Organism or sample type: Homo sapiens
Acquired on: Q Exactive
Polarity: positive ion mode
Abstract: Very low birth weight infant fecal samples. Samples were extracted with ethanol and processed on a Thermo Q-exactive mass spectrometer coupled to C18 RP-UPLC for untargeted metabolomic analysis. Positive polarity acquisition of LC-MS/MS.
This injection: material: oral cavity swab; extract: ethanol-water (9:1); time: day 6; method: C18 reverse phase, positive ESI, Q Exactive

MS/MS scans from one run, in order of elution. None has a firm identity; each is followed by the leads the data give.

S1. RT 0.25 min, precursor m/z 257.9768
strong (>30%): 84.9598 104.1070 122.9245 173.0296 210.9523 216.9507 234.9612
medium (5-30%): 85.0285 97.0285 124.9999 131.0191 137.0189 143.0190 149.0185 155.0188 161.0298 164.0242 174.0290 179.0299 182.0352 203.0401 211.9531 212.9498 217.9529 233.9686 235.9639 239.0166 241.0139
Reads as inorganic or metal-containing ion. This scan alone may not settle the call. (p = 0.78)

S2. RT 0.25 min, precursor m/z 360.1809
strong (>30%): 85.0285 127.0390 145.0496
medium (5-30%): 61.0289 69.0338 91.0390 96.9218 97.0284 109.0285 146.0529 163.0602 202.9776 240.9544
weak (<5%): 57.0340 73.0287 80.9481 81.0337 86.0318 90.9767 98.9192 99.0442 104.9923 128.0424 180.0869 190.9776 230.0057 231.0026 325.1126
Tentatively Di(propylene glycol) dibenzoate, CC(COCC(C)OC(=O)c1ccccc1)OC(=O)c1ccccc1 or a related isomer (C20H22O5, [M+NH4]+). This scan alone may not settle the call. (p = 0.61).
Chance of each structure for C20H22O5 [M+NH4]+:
  Di(propylene glycol) dibenzoate, CC(COCC(C)OC(=O)c1ccccc1)OC(=O)c1ccccc1 29%
  2-(2-benzoyloxypropoxy)propyl benzoate, CC(COC(=O)c1ccccc1)OCC(C)OC(=O)c1ccccc1 15%
  2-(1-benzoyloxypropan-2-yloxy)propyl benzoate, CC(COC(=O)c1ccccc1)OC(C)COC(=O)c1ccccc1 8%
  3-(3-benzoyloxypropoxy)propyl benzoate, O=C(OCCCOCCCOC(=O)c1ccccc1)c1ccccc1 4%
  not listed 44%
Peak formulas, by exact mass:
  61.0289: C2H5O2+
  69.0338: C4H5O+
  85.0285: C4H5O2+
  91.0390: C3H7O3+
  97.0284: C5H5O2+
  99.0442: C5H7O2+
  109.0285: C6H5O2+
  127.0390: C6H7O3+
  145.0496: C6H9O4+
  163.0602: C6H11O5+

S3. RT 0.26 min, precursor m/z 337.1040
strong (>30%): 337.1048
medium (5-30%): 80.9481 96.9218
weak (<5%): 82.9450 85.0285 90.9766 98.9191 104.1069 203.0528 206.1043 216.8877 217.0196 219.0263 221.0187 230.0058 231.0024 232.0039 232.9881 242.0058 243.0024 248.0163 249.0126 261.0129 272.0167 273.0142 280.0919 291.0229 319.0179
Ion formula probably C18H18NaO5+. Another ion of the same compound would help confirm this.

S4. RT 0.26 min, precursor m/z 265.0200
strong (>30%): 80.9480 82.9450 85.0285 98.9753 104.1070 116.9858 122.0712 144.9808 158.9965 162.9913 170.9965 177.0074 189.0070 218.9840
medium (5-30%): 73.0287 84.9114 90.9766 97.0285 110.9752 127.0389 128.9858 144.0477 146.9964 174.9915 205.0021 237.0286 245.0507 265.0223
Low-mass fragments fit 73.0287 C3H5O2+.

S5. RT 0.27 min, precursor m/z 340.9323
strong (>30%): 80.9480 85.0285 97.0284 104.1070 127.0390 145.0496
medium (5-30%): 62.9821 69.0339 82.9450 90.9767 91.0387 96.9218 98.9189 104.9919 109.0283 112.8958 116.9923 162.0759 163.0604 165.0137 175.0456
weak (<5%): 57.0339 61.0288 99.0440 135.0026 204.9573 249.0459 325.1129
Reads as inorganic or metal-containing ion. This scan alone may not settle the call. (p = 0.76)

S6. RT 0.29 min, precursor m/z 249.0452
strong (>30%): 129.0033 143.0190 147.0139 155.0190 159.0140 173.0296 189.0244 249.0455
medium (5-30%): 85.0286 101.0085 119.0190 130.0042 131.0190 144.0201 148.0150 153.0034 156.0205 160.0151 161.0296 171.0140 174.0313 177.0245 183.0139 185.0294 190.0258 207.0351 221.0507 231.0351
Formula candidates: C6H9N4O7+ (score 0.11, explains 86%). Neutral losses: CO to 221.0507, C2H4O2 to 189.0244.

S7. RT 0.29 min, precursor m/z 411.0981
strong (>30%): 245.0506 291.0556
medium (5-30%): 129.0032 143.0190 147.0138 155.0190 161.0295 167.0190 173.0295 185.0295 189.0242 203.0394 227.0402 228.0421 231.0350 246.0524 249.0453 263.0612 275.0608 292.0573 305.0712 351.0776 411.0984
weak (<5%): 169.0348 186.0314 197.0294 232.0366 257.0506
Formula candidates: C19H20N2NaO5S+ (score 0.11, explains 100%); C16H19N4O7S+ (score 0.09, explains 100%); C12H19N4O12+ (score 0.09, explains 96%). Neutral losses: C6H10O5 to 249.0453, C6H12O6 to 231.0350.

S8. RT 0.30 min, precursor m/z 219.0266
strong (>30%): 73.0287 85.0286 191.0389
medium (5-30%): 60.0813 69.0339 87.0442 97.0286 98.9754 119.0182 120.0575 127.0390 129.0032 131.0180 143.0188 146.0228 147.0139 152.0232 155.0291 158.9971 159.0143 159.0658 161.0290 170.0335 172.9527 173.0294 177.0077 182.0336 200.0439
Ion formula probably C6H12KO6+. This scan alone may not settle the call. Some main peaks are unassigned, so the spectrum may be mixed.
